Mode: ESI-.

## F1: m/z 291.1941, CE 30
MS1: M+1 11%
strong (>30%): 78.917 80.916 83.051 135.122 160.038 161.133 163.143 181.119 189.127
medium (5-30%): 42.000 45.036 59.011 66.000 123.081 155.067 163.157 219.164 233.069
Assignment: Ion formula probably C18H27O3-. This scan alone may not settle the call. Some main peaks are unassigned, so the spectrum may be mixed. tR 58 s.

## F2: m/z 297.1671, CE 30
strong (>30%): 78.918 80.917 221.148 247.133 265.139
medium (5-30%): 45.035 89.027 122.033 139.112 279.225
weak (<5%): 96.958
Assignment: Composition C16H25O5-; not identified further. This scan alone may not settle the call. Some main peaks are unassigned, so the spectrum may be mixed. tR 58 s.

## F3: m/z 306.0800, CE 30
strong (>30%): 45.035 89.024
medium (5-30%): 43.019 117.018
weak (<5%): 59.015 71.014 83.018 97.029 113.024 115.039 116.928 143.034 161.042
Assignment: Ion formula probably C11H16NO9-. (p = 0.50). tR 58 s.
Fragment ions: 143.034 C6H7O4- (C5H9NO5 lost) | 117.018 C4H5O4- (C7H11NO5 lost) | 97.029 C5H5O2- | 89.024 C3H5O3- | 45.035 C2H5O- | 43.019 C2H3O-

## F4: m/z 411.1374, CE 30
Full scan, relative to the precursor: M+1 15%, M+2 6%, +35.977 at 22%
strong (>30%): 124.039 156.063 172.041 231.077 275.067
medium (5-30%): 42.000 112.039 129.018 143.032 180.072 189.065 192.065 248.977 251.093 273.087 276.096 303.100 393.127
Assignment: Neutral losses: H2O to 393.127, C6H12O6 to 231.077. tR 58 s.

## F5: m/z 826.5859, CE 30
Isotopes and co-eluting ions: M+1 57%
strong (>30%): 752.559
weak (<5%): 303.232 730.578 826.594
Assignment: Likely the lipid PC O-36:4 (C44H82NO7P, [M+CH3COO]-). (p = 0.87). tR 59 s.

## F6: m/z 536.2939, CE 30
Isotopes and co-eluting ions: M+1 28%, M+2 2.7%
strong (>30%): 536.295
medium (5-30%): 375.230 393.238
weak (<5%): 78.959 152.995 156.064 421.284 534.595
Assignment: C25H47NO9P-; most likely C25H48NO9P as [M-H]-. No structure assigned. This scan alone may not settle the call. (p = 0.78). tR 59 s.
Fragment ions: 536.295 C25H47NO9P- (precursor) | 393.238 C19H38O6P- (C6H9NO3 lost) | 375.230 C19H36O5P- (C6H11NO4 lost) | 152.995 C3H6O5P- | 78.959 O3P-

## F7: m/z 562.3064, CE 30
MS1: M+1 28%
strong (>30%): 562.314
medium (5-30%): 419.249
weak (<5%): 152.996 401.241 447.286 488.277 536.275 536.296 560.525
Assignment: Ion formula probably C27H49NO9P-. This scan alone may not settle the call. tR 59 s.

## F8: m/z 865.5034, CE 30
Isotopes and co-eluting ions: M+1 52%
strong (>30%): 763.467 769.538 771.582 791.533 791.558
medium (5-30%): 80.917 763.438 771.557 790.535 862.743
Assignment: Ion formula probably C42H79N2O12P2-. This ion alone may not settle the call. tR 59 s.

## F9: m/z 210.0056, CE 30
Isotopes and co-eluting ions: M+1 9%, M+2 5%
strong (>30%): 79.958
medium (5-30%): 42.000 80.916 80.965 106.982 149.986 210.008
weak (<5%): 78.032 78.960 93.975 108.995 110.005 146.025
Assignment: Likely inorganic or metal-containing ion. (p = 0.80). tR 59 s.

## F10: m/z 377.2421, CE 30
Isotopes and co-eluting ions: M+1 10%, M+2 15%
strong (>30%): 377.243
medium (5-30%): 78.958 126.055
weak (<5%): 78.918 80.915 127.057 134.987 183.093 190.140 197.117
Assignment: Composition C19H38O5P-; not identified further. This scan alone may not settle the call. tR 59 s.

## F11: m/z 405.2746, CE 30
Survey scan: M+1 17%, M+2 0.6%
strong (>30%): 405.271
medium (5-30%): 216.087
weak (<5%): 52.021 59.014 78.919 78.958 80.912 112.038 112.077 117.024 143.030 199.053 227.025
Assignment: Low-mass fragments fit 59.014 C2H3O2-, 52.021 C3H2N-. tR 60 s.

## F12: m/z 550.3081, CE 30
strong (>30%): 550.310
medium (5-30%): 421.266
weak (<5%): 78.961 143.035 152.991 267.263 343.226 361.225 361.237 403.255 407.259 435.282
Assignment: Ion formula probably C26H49NO9P-. tR 60 s.

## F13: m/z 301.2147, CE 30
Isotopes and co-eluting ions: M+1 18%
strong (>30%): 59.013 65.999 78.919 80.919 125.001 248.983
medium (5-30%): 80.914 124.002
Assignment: Ion formula probably C20H29O2-. This scan alone may not settle the call. Some main peaks are unassigned, so the spectrum may be mixed. tR 60 s.

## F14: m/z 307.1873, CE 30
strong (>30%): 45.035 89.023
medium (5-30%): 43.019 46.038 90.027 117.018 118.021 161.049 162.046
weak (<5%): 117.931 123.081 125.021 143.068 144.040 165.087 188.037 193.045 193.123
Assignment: Ion formula probably C18H27O4-. (p = 0.53) The spectrum may be mixed. tR 60 s.
Fragment ions: 117.018 C4H5O4- (C14H22 lost) | 89.023 C3H5O3- | 45.035 C2H5O- | 43.019 C2H3O-

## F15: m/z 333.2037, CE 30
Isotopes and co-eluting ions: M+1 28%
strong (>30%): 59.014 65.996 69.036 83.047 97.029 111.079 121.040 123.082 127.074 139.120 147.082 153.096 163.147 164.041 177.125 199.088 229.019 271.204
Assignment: Ion formula probably C20H29O4-. This scan alone may not settle the call. Some main peaks are unassigned, so the spectrum may be mixed. tR 60 s.

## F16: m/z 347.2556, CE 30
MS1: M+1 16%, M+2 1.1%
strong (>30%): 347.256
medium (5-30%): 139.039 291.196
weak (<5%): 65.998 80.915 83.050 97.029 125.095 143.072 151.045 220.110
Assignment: Ion formula probably C22H35O3-. This scan alone may not settle the call. (p = 0.78). tR 60 s.
Fragment ions: 347.256 C22H35O3- (precursor) | 291.196 C18H27O3- (C4H8 lost) | 143.072 C7H11O3- | 139.039 C7H7O3- | 97.029 C5H5O2- | 83.050 C5H7O-
Ranked candidates for C22H36O3 [M-H]-: Anacardic acid, CCCCCCCCCCCCCCCc1cccc(O)c1C(=O)O: 24% | 2-hydroxy-4-pentadecylbenzoic acid, CCCCCCCCCCCCCCCc1ccc(C(=O)O)c(O)c1: 3% | none of these: 73%

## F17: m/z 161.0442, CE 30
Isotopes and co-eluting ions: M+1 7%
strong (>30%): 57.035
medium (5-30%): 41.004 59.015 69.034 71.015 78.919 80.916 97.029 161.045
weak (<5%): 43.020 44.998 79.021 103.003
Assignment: C6H9O5-; most likely C6H10O5 as [M-H]-. No structure assigned. (p = 0.88). tR 61 s.
Fragment ions: 161.045 C6H9O5- (precursor) | 97.029 C5H5O2- (CH2O2 + H2O lost) | 71.015 C3H3O2- (C3H6O3 lost) | 69.034 C4H5O- (C2H4O4 lost) | 59.015 C2H3O2- (C4H6O3 lost) | 57.035 C3H5O- (C3H4O4 lost) | 43.020 C2H3O- (C4H6O4 lost) | 41.004 C2HO- (C4H8O4 lost)
Ranked candidates for C6H10O5 [M-H]-: 5,6-dihydroxy-2-oxohexanoic acid, O=C(O)C(=O)CCC(O)CO: 7% | 1,6-anhydro-b-glucose, OC1C2COC(O2)C(O)C1O: 4% | 3-hydroxy-5-(hydroxymethyl)oxolane-3-carboxylic acid, O=C(O)C1(O)COC(CO)C1: 3% | none of these: 86%

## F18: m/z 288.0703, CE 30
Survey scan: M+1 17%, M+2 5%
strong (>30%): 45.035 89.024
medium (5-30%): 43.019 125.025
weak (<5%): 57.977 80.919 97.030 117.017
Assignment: Ion formula probably C11H14NO8-. (p = 0.61). tR 61 s.
Fragment ions: 125.025 C6H5O3- (C5H9NO5 lost) | 97.030 C5H5O2- (C6H9NO6 lost) | 89.024 C3H5O3- (C8H9NO5 lost) | 45.035 C2H5O- | 43.019 C2H3O-

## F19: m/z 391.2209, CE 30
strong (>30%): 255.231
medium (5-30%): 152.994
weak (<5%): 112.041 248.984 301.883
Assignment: Formula candidates: C21H31N2O5-, score 0.11. tR 61 s.

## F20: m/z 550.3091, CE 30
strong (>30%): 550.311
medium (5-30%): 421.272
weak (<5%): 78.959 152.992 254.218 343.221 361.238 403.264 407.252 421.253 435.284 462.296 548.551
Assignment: Ion formula probably C26H49NO9P-. (p = 0.51). tR 61 s.
Fragment ions: 550.311 C26H49NO9P- (precursor) | 462.296 C23H45NO6P- (C3H4O3 lost) | 435.284 C22H44O6P- (C4H5NO3 lost) | 421.272 C21H42O6P- (C5H7NO3 lost) | 421.253 C24H38O4P- (C2H11NO5 lost) | 403.264 C21H40O5P- (C5H9NO4 lost) | 343.221 C15H36O6P- | 78.959 O3P-

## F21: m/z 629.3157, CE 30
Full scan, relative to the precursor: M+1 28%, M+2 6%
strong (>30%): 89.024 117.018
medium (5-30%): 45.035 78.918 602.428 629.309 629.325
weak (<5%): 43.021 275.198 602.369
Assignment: Formula candidates: C31H49O13-, score 0.67. Top candidate: [M-H]- of C31H50O13. Assuming C31H49O13-: assigned ions: 117.018 C4H5O4-, 89.024 C3H5O3-, 45.035 C2H5O-. tR 61 s.

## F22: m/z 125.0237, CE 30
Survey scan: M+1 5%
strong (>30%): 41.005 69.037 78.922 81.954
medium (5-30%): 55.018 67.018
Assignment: C6H5O3-; most likely C6H6O3 as [M-H]-. No structure assigned. Some main peaks are unassigned, so the spectrum may be mixed. tR 61 s.

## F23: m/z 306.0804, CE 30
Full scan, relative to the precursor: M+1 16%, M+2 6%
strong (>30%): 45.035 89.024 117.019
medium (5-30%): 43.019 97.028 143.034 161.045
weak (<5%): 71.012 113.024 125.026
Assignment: Ion formula probably C11H16NO9-. (p = 0.50). tR 61 s.
Fragment ions: 161.045 C6H9O5- (C5H7NO4 lost) | 143.034 C6H7O4- (C5H9NO5 lost) | 117.019 C4H5O4- (C7H11NO5 lost) | 97.028 C5H5O2- | 89.024 C3H5O3- | 45.035 C2H5O- | 43.019 C2H3O-

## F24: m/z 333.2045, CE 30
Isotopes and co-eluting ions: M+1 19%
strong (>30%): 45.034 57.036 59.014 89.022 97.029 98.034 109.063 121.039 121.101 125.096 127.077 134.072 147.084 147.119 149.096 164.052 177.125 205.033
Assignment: Ion formula probably C20H29O4-. (p = 0.84). tR 62 s.
Fragment ions: 149.096 C10H13O- (C10H16O3 lost) | 147.119 C11H15- (C9H14O4 lost) | 127.077 C7H11O2- | 125.096 C8H13O- | 121.101 C9H13- | 97.029 C5H5O2- | 59.014 C2H3O2- | 57.036 C3H5O- | 45.034 C2H5O-

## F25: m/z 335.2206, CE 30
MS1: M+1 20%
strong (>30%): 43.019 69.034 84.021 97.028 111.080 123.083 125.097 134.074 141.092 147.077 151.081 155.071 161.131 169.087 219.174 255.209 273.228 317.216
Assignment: Composition C20H31O4-; not identified further. (p = 1.00). tR 62 s.
Fragment ions: 255.209 C19H27- (CH4O4 lost) | 219.174 C15H23O- (C5H8O3 lost) | 169.087 C9H13O3- (C11H18O lost) | 155.071 C8H11O3- (C12H20O lost) | 141.092 C8H13O2- (C12H18O2 lost) | 125.097 C8H13O- | 123.083 C8H11O- | 111.080 C7H11O- | 97.028 C5H5O2- | 69.034 C4H5O- | 43.019 C2H3O-

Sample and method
Acquired on: ABI Sciex 6600 TripleTOF
Method: HILIC, negative mode
Run type: pooled QC
Sample metadata: material: Holobiont; chromatography: HILIC; ACQUITY UPLC BEH Amide (100 x 2.1mm,1.7um); sample source: holobiont
Project: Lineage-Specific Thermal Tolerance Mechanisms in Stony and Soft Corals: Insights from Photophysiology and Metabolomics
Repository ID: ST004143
